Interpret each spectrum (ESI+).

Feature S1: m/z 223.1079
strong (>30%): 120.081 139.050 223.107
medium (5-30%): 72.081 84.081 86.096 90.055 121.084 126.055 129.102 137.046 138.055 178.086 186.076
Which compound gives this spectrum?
C11H15N2O3+; most likely C11H14N2O3 as [M+H]+. No structure assigned. Likely class: Carboxylic acids and derivatives. It comes off at 37 s.
Peaks: 223.107 = C11H15N2O3+ precursor | 178.086 = C10H12NO2+ loss of CH3NO | 139.050 = C6H7N2O2+ loss of C5H8O | 138.055 = C7H8NO2+ loss of C4H7NO | 126.055 = C6H8NO2+ loss of C5H7NO | 120.081 = C8H10N+ | 90.055 = C3H8NO2+ | 86.096 = C5H12N+ | 84.081 = C5H10N+ | 72.081 = C4H10N+

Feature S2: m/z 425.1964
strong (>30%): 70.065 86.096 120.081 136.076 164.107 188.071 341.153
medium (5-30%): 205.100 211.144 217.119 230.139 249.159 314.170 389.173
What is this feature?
C17H30N4NaO7+; most likely C17H30N4O7 as [M+Na]+. No structure assigned. Another ion of the same compound would help confirm this. It comes off at 70 s.
Peaks: 230.139 = C11H20NO4+ | 188.071 = C11H10NO2+ | 164.107 = C10H14NO+ | 136.076 = C8H10NO+ | 120.081 = C8H10N+ | 86.096 = C5H12N+ | 70.065 = C4H8N+

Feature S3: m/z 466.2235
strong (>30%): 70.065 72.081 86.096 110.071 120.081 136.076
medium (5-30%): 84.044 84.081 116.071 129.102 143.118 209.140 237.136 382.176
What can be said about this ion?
Fragments with one fitting formula: 120.081 C8H10N+, 116.071 C5H10NO2+, 86.096 C5H12N+, 84.081 C5H10N+, 84.044 C4H6NO+, 72.081 C4H10N+, 70.065 C4H8N+. Formula: undetermined. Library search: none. It comes off at 126 s.

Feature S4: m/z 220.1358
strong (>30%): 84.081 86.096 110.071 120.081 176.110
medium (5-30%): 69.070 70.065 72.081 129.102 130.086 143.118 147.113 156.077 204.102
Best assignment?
Fragments with one fitting formula: 86.096 C5H12N+, 84.081 C5H10N+, 72.081 C4H10N+, 70.065 C4H8N+, 69.070 C5H9+. Candidate ion formulas, none certain: C10H22NO2S+ (score 0.22, explains 65%). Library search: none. It comes off at 124 s.

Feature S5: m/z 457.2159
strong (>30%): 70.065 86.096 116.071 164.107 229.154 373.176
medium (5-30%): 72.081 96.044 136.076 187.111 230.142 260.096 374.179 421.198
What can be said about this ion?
Losses from the precursor: 2 H2O to 421.198. Fragments with one fitting formula: 116.071 C5H10NO2+, 86.096 C5H12N+, 72.081 C4H10N+, 70.065 C4H8N+. Candidate ion formulas, none certain: C25H33N2O4S+ (score 0.12, explains 97%). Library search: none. It comes off at 73 s.

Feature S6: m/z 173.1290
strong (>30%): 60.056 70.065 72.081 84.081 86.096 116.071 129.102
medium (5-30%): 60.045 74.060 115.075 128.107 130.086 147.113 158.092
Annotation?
C8H17N2O2+; most likely C8H16N2O2 as [M+H]+. No structure assigned. It comes off at 41 s.
Peaks: 147.113 = C6H15N2O2+ loss of C2H2 | 130.086 = C6H12NO2+ loss of C2H5N | 129.102 = C6H13N2O+ loss of C2H4O | 128.107 = C7H14NO+ loss of CH3NO | 116.071 = C5H10NO2+ loss of C3H7N | 115.075 = C6H11O2+ loss of C2H6N2 | 86.096 = C5H12N+ loss of C3H5NO2 | 84.081 = C5H10N+ loss of C3H7NO2 | 74.060 = C3H8NO+ loss of C5H9NO | 72.081 = C4H10N+ | 70.065 = C4H8N+ | 60.045 = C2H6NO+

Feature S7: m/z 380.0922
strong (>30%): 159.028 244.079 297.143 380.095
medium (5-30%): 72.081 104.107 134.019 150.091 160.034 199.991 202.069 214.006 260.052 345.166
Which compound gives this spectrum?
Fragments with one fitting formula: 104.107 C5H14NO+, 72.081 C4H10N+. Formula: undetermined. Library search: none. It comes off at 22 s.

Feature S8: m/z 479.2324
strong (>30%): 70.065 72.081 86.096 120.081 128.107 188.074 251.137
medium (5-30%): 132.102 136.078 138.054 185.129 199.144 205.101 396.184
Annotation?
Fragments with one fitting formula: 120.081 C8H10N+, 86.096 C5H12N+, 72.081 C4H10N+, 70.065 C4H8N+. Formula: undetermined. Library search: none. It comes off at 61 s.

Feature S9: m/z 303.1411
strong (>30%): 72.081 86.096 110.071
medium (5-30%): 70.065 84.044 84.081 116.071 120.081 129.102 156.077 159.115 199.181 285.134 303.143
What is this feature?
Fragments with one fitting formula: 120.081 C8H10N+, 116.071 C5H10NO2+, 86.096 C5H12N+, 84.081 C5H10N+, 84.044 C4H6NO+, 72.081 C4H10N+, 70.065 C4H8N+. Formula: undetermined. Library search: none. It comes off at 90 s.

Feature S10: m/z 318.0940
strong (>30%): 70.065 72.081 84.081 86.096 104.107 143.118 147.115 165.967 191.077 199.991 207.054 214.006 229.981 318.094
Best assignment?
Fragments with one fitting formula: 104.107 C5H14NO+, 86.096 C5H12N+, 84.081 C5H10N+, 72.081 C4H10N+, 70.065 C4H8N+. Formula: undetermined. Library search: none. It comes off at 21 s.

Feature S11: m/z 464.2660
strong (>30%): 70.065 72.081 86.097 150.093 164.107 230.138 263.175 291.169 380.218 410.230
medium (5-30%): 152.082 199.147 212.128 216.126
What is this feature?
Fragments with one fitting formula: 86.097 C5H12N+, 72.081 C4H10N+, 70.065 C4H8N+. Formula: undetermined. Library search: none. It comes off at 58 s.

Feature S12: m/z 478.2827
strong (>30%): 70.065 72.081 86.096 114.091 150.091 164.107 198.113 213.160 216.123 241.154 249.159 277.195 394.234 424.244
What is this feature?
Fragments with one fitting formula: 86.096 C5H12N+, 72.081 C4H10N+, 70.065 C4H8N+. Formula: undetermined. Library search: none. It comes off at 104 s.

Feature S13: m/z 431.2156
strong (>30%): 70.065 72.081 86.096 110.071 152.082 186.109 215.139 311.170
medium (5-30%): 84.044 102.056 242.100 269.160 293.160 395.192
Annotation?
Losses from the precursor: 2 H2O to 395.192. Fragments with one fitting formula: 102.056 C4H8NO2+, 86.096 C5H12N+, 84.044 C4H6NO+, 72.081 C4H10N+, 70.065 C4H8N+. Formula: undetermined. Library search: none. It comes off at 40 s.

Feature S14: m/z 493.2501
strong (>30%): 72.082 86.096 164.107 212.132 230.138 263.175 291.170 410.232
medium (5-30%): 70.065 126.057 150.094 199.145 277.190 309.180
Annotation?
Fragments with one fitting formula: 86.096 C5H12N+, 72.082 C4H10N+, 70.065 C4H8N+. Formula: undetermined. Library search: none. It comes off at 61 s.

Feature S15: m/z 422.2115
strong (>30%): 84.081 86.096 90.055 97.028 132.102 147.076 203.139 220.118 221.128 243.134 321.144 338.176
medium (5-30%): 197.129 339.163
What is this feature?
Fragments with one fitting formula: 90.055 C3H8NO2+, 86.096 C5H12N+, 84.081 C5H10N+. Formula: undetermined. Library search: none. It comes off at 41 s.

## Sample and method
Source: Mus musculus
Acquired on: Q-Exactive
Preparation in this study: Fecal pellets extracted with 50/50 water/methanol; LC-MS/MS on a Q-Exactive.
Material: feces
Setting: On counter
Time: collection 15
Cage: 3
Latitude and longitude as deposited: 32.84 N, 117.26 W
Medium: high-fat diet
Dose: 8 weeks
Extract: 50/50 water/methanol
Genotype: LDLR knockout
Treatment: room air control
Title: Mouse Fecal Metabolites
Tags: Mouse, Fecal, Feces
